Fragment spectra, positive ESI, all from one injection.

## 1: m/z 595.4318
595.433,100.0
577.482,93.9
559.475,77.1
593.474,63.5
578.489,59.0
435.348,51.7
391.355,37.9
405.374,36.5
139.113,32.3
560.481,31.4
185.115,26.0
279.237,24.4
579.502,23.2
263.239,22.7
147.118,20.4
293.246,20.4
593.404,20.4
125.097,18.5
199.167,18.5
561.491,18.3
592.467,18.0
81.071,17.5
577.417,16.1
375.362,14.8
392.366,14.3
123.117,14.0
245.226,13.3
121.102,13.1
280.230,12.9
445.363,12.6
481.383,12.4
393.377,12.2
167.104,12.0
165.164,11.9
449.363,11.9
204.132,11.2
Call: Precursor loses H2O to 577.417. Fragments with one fitting formula: 165.164 C12H21+, 125.097 C8H13O+, 123.117 C9H15+, 121.102 C9H13+. Elutes at 350 s.

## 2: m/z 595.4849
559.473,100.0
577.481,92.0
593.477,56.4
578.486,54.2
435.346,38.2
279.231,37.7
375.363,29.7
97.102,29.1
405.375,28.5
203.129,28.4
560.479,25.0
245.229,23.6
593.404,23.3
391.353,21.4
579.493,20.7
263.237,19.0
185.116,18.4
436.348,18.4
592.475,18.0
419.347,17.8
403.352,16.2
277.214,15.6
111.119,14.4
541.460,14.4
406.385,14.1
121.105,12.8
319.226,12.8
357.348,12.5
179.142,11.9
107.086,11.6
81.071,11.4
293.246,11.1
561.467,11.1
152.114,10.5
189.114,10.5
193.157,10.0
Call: Fragments with one fitting formula: 107.086 C8H11+, 97.102 C7H13+, 81.071 C6H9+. Elutes at 350 s.

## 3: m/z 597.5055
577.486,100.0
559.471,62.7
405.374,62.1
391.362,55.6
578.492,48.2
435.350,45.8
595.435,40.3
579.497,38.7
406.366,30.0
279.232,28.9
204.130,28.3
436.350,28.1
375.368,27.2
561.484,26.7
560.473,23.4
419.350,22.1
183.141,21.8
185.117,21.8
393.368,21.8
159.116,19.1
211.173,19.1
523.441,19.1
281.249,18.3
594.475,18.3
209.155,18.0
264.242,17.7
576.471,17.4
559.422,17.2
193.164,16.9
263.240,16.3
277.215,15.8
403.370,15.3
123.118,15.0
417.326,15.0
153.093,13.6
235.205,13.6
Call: Ion formula probably C36H69O6+. This scan alone may not settle the call. Elutes at 351 s.

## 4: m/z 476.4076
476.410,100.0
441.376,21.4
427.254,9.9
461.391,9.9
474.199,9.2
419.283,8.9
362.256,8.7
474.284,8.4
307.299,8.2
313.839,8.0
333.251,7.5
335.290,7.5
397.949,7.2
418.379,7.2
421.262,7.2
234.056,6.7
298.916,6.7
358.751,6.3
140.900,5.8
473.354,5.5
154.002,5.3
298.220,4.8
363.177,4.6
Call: The ion is C28H55NNaO3+. This ion alone may not settle the call. Elutes at 353 s.

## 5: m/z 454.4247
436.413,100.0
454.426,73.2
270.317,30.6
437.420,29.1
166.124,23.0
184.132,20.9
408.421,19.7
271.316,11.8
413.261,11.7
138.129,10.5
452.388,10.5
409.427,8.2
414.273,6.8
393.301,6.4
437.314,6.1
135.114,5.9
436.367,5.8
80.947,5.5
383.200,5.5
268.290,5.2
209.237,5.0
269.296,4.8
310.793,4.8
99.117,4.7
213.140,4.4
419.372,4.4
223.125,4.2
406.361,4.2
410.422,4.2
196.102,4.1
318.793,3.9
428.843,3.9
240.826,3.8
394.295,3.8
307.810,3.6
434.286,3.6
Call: The ion is C28H56NO3+. This scan alone may not settle the call. Estimated probability 0.92. Elutes at 354 s.
Peaks: 99.117 = C7H15+ | 184.132 = C10H18NO2+ | 270.317 = C18H40N+ | 408.421 = C27H54NO+ loss of CH2O2 | 436.413 = C28H54NO2+ loss of H2O | 454.426 = precursor

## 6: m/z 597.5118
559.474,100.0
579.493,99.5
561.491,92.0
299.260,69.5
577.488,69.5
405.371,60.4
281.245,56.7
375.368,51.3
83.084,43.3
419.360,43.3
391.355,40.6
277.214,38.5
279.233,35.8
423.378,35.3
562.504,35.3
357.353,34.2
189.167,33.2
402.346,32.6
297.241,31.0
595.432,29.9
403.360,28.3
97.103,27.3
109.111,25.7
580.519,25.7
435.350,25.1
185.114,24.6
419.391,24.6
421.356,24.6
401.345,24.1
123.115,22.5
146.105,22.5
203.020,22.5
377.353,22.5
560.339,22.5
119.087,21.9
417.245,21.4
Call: Ion formula probably C36H69O6+. This scan alone may not settle the call. Elutes at 354 s.

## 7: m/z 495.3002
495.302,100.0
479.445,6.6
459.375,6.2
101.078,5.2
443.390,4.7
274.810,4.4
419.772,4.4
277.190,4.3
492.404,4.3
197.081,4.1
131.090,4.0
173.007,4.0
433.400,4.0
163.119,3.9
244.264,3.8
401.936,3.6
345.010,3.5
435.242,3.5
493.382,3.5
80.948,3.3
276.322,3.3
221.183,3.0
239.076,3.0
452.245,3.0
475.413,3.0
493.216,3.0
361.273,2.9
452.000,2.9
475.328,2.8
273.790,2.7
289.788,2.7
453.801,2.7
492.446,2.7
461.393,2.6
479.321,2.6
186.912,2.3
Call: The ion is C29H45NaO3P+. This ion alone may not settle the call. Elutes at 355 s.

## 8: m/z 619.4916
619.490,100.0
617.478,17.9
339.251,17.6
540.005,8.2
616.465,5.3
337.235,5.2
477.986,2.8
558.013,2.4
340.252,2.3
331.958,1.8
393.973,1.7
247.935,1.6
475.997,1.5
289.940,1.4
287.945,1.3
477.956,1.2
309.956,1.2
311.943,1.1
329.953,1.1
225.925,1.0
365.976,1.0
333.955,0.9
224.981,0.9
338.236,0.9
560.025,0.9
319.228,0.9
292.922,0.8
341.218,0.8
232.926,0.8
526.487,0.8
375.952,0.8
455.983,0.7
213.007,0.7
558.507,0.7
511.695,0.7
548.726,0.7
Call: Ion formula probably C38H67O6+. This scan alone may not settle the call. Elutes at 358 s.

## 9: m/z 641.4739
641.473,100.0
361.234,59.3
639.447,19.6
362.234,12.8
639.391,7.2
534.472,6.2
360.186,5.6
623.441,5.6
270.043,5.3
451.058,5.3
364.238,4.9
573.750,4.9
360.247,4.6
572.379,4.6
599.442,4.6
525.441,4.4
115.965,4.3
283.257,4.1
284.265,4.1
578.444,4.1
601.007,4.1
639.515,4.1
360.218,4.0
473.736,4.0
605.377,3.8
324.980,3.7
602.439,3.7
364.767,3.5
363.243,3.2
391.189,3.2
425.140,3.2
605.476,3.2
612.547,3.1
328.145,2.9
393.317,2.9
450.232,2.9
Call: Ion formula probably C40H65O6+. This scan alone may not settle the call. Estimated probability 0.75. Elutes at 359 s.
Peaks: 361.234 = C22H33O4+ | 525.441 = C39H57+ | 641.473 = precursor

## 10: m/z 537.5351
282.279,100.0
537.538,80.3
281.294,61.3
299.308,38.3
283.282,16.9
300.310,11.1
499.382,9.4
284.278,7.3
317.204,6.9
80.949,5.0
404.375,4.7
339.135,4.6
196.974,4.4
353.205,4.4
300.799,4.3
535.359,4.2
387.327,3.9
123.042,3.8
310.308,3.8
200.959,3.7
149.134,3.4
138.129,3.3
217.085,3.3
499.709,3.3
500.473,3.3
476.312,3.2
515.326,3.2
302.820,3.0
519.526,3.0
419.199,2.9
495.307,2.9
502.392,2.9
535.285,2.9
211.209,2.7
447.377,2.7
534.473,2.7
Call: [M+H]+ of C34H68N2O2; a weak lead is N-[2-(hexadecanoylamino)ethyl]hexadecanamide, CCCCCCCCCCCCCCCC(=O)NCCNC(=O)CCCCCCCCCCCCCCC or something close to it. Likely class: Fatty Acyls. This scan alone may not settle the call. Estimated probability 0.63. Elutes at 361 s.
Peaks: 281.294 = C18H37N2+ | 282.279 = C18H36NO+ | 537.538 = precursor
Candidates for C34H68N2O2 [M+H]+, with the chance of each: N-[2-(hexadecanoylamino)ethyl]hexadecanamide, CCCCCCCCCCCCCCCC(=O)NCCNC(=O)CCCCCCCCCCCCCCC (0.63) | something else (0.37)

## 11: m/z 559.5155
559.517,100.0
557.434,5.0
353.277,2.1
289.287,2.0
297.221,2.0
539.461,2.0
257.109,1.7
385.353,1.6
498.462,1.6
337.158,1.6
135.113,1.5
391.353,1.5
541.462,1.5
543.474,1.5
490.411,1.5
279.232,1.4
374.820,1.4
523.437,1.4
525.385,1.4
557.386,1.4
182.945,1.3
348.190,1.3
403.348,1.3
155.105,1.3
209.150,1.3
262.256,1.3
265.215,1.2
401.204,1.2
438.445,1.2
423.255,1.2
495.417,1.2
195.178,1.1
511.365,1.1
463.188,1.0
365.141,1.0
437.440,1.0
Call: The ion is C34H68N2NaO2+. This ion alone may not settle the call. Elutes at 362 s.

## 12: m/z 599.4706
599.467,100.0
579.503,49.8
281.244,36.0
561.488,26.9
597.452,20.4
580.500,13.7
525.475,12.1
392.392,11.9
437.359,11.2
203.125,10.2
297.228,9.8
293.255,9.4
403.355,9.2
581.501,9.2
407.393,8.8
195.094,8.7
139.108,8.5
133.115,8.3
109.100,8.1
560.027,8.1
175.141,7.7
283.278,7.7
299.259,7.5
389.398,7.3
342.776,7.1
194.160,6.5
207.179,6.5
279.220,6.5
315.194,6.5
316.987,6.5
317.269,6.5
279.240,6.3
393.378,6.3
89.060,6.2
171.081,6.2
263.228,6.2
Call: Ion formula probably C36H64NaO5+. This ion alone may not settle the call. Elutes at 363 s.

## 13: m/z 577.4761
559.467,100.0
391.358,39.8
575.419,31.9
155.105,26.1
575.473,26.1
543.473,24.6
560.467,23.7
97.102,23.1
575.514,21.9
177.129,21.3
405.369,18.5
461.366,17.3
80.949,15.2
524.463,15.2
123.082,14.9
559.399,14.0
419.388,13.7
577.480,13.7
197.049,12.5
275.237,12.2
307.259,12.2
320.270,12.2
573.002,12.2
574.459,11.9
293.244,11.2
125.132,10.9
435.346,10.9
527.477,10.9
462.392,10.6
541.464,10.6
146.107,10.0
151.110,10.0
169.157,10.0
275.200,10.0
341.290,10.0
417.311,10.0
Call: Ion formula probably C36H65O5+. This scan alone may not settle the call. Estimated probability 0.82. Elutes at 365 s.
Peaks: 97.102 = C7H13+ | 125.132 = C9H17+ | 151.110 = C10H15O+ | 155.105 = C9H15O2+ | 169.157 = C11H21O+ | 275.200 = C18H27O2+ | 275.237 = C19H31O+ | 293.244 = C19H33O2+ | 307.259 = C20H35O2+ | 391.358 = C26H47O2+ | 405.369 = C27H49O2+ | 419.388 = C28H51O2+ | 435.346 = C27H47O4+ | 541.464 = C36H61O3+ loss of 2 H2O | 559.467 = C36H63O4+ loss of H2O | 577.480 = precursor

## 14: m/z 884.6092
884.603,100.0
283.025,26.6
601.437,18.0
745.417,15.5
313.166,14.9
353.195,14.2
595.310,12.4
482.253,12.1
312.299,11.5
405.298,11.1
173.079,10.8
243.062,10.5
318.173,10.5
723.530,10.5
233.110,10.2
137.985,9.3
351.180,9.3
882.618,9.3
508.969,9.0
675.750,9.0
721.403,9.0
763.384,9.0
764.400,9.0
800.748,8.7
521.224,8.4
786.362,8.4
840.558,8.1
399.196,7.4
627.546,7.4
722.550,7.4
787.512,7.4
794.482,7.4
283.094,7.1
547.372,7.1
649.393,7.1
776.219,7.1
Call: Ion formula probably C46H87NNaO13+. This scan alone may not settle the call. Estimated probability 0.70. Elutes at 367 s.
Peaks: 521.224 = C23H37O13+ | 601.437 = C35H62NaO6+ | 722.550 = C40H77NNaO8+ | 884.603 = precursor

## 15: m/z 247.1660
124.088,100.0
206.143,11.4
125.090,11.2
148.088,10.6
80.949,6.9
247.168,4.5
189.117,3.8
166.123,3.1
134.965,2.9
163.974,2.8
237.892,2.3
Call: Ion formula probably C12H19N6+. This scan alone may not settle the call. Estimated probability 0.90. Elutes at 369 s.
Peaks: 124.088 = C6H10N3+ | 247.168 = precursor

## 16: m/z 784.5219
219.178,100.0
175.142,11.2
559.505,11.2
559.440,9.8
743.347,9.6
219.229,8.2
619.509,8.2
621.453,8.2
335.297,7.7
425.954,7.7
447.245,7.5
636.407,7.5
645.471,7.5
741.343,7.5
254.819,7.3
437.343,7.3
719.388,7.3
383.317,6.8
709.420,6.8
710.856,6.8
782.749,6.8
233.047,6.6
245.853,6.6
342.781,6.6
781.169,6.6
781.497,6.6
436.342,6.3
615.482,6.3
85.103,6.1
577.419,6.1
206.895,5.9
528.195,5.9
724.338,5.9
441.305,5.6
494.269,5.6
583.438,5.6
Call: Ion formula probably C48H70N3O6+. This scan alone may not settle the call. Much of the strong signal is not assigned to this ion. Elutes at 370 s.

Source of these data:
Species: Homo sapiens
Instrument: maXis
Project: DrugMetabolism
Keywords: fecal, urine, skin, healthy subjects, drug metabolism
